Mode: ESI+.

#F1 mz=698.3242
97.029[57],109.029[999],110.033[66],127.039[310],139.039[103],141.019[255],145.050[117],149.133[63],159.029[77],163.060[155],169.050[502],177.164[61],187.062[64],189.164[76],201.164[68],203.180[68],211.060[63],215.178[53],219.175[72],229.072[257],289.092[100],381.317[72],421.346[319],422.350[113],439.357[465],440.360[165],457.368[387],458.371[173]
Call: Low-mass fragments fit 149.133 C11H17+, 145.050 C6H9O4+, 141.019 C6H5O4+, 139.039 C7H7O3+, 109.029 C6H5O2+, 97.029 C5H5O2+. Formula: undetermined. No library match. tR 306 s.

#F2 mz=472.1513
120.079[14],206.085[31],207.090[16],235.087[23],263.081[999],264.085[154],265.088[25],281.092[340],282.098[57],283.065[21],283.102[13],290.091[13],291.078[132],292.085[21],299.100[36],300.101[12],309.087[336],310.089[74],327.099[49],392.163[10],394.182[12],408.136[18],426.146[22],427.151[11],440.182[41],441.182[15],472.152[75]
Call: C26H22N3O6+; most likely C26H21N3O6 as [M+H]+. No structure assigned. tR 316 s.

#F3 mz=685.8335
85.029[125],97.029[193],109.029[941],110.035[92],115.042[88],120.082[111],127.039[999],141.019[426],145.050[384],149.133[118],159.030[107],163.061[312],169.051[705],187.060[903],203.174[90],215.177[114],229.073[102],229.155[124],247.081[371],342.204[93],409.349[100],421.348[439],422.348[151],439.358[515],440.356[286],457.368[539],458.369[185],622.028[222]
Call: Low-mass fragments fit 163.061 C6H11O5+, 149.133 C11H17+, 145.050 C6H9O4+, 141.019 C6H5O4+, 127.039 C6H7O3+, 109.029 C6H5O2+, 97.029 C5H5O2+, 85.029 C4H5O2+. Formula: undetermined. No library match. tR 288 s.

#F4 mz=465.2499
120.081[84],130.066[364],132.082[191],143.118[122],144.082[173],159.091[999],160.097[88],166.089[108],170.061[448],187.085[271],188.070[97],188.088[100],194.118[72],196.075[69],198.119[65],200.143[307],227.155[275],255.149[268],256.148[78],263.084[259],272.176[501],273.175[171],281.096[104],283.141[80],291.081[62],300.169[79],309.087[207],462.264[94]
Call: [M+H]+ of C26H32N4O4; a weak lead is CC(C)CC(NC(=O)C(N)Cc1c[nH]c2ccccc12)C(=O)NC(Cc1ccccc1)C(=O)O or something close to it. Confidence 0.51. tR 278 s.
Annotated peaks: 120.081: C8H10N+ | 130.066: C9H8N+ | 132.082: C9H10N+ | 143.118: C7H15N2O+ | 144.082: C10H10N+ | 159.091: C10H11N2+ | 170.061: C11H8NO+ | 194.118: C11H16NO2+ | 200.143: C14H18N+ | 227.155: C15H19N2+ | 272.176: C16H22N3O+ | 283.141: C12H19N4O4+
Chance of each structure for C26H32N4O4 [M+H]+: CC(C)CC(NC(=O)C(N)Cc1c[nH]c2ccccc12)C(=O)NC(Cc1ccccc1)C(=O)O, p=0.30 | CCC(C)C(NC(=O)C(N)Cc1c[nH]c2ccccc12)C(=O)NC(Cc1ccccc1)C(=O)O, p=0.25 | CC(C)CC(N)C(=O)NC(Cc1c[nH]c2ccccc12)C(=O)NC(Cc1ccccc1)C(=O)O, p=0.07 | CCC(C)C(N)C(=O)NC(Cc1c[nH]c2ccccc12)C(=O)NC(Cc1ccccc1)C(=O)O, p=0.04 | none of these, p=0.34

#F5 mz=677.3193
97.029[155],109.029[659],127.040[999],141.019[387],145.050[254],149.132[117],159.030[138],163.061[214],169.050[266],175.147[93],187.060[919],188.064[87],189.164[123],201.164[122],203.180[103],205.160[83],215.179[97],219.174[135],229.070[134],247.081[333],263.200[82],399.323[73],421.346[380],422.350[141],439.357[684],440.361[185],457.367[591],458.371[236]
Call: Low-mass fragments fit 169.050 C8H9O4+, 163.061 C6H11O5+, 159.030 C6H7O5+, 149.132 C11H17+, 141.019 C6H5O4+, 127.040 C6H7O3+, 97.029 C5H5O2+. Formula: undetermined. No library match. tR 286 s.

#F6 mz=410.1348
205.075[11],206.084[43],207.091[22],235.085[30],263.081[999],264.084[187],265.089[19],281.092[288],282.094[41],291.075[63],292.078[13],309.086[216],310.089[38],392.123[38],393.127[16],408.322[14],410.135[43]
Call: C21H20N3O6+; most likely C21H19N3O6 as [M+H]+. No structure assigned. tR 289 s.

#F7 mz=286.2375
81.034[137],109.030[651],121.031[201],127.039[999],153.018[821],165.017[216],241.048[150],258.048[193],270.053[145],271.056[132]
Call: Low-mass fragments fit 81.034 C5H5O+. Formula: undetermined. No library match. tR 298 s.

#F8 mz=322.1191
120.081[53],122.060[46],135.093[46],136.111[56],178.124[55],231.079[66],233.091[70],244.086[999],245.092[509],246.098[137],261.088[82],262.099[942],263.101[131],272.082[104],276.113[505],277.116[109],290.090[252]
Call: Losses from the precursor: CH2O2 to 276.113, C2H4O2 to 262.099. Low-mass fragments fit 120.081 C8H10N+. Formula: undetermined. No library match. tR 309 s.

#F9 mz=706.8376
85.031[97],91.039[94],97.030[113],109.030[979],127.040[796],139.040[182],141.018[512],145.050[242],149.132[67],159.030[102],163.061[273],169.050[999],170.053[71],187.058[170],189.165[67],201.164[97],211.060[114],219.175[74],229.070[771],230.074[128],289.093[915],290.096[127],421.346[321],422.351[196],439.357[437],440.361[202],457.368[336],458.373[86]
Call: Low-mass fragments fit 127.040 C6H7O3+, 91.039 C3H7O3+. Formula: undetermined. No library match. tR 299 s.

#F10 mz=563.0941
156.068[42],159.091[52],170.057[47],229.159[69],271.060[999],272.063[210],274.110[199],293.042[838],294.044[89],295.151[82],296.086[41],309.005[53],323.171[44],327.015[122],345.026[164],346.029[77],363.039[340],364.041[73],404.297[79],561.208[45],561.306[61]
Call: Composition C30H20NaO10+; not identified further. tR 293 s.

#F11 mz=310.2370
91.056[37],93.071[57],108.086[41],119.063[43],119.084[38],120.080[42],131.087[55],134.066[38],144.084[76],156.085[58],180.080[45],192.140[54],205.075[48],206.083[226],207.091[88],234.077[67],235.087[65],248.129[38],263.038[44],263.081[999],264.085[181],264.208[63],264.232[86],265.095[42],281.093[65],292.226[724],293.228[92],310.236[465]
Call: Composition C18H32NO3+; not identified further. This scan alone may not settle the call. Much of the strong signal is not assigned to this ion. tR 278 s.

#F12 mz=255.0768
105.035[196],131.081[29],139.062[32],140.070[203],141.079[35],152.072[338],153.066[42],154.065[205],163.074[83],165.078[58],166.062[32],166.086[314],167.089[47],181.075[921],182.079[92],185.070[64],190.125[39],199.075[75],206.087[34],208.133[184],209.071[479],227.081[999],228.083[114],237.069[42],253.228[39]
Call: Best ion formula, uncertain: C14H11N2O3+. This spectrum alone may not be enough to confirm it. tR 302 s.

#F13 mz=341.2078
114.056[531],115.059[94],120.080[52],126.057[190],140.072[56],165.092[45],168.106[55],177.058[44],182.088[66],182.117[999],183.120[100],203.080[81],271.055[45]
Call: Composition C20H30NaO3+; not identified further. This ion alone may not settle the call. Much of the strong signal is not assigned to this ion. tR 290 s.

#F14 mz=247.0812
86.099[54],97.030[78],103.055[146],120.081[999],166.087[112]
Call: Low-mass fragments fit 120.081 C8H10N+. Formula: undetermined. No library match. tR 288 s.

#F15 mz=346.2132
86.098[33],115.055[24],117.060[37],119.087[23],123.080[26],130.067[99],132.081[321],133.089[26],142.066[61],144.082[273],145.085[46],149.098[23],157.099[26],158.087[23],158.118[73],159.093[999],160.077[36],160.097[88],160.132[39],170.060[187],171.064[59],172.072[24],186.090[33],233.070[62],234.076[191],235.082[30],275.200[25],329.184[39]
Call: [M+H]+ of C19H27N3O3; a weak lead is CCOC(=O)C(CC(C)C)NC(=O)C(N)Cc1c[nH]c2ccccc12 or something close to it. Likely class: Carboxylic acids and derivatives. Confidence 0.69. tR 281 s.
Annotated peaks: 132.081: C9H10N+ | 142.066: C10H8N+ | 144.082: C10H10N+ | 158.118: C8H16NO2+ | 159.093: C10H11N2+ | 170.060: C11H8NO+
Chance of each structure for C19H27N3O3 [M+H]+: CCOC(=O)C(CC(C)C)NC(=O)C(N)Cc1c[nH]c2ccccc12, p=0.69 | none of these, p=0.31

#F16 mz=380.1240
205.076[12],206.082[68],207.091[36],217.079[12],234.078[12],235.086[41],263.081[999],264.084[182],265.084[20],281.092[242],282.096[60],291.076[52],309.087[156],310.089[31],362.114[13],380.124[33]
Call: C20H18N3O5+; most likely C20H17N3O5 as [M+H]+. No structure assigned. tR 305 s.

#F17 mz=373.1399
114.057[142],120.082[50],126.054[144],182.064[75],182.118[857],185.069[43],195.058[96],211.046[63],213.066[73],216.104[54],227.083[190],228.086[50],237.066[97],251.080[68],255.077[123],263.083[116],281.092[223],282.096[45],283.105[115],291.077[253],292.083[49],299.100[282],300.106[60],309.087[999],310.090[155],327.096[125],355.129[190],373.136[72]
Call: Losses from the precursor: H2O to 355.129, C6H10O4 to 227.083. Formula: undetermined. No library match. tR 302 s.

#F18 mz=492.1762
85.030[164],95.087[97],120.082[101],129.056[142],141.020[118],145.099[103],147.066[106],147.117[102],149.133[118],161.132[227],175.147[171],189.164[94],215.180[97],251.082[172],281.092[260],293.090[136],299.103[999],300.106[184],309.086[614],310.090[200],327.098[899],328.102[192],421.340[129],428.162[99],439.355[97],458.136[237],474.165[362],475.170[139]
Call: Low-mass fragments fit 149.133 C11H17+, 147.117 C11H15+, 147.066 C6H11O4+. Formula: undetermined. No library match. tR 296 s.

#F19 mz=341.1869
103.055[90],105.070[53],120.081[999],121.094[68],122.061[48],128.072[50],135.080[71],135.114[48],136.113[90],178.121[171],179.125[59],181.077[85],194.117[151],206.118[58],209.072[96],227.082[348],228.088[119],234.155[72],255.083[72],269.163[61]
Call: Low-mass fragments fit 136.113 C9H14N+, 120.081 C8H10N+, 105.070 C8H9+, 103.055 C8H7+. Candidate ion formulas, none certain: C20H25N2O3+ (score 0.16, explains 49%). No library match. tR 278 s.

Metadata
Source given for the study: food metagenome
Acquired on: maXis
Study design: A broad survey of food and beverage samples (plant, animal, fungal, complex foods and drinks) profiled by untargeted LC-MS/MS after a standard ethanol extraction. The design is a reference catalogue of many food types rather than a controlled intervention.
Sample metadata: food category: food_source_plant; extract: ethanol-water (19:1); method: C18 reverse phase UHPLC, ESI positive, Bruker maXis impact HD; material: Miso_fermented_soybean_paste; setting: solid material, frozen
Project: GFOP - Food - Beverage - Data set 1
MassIVE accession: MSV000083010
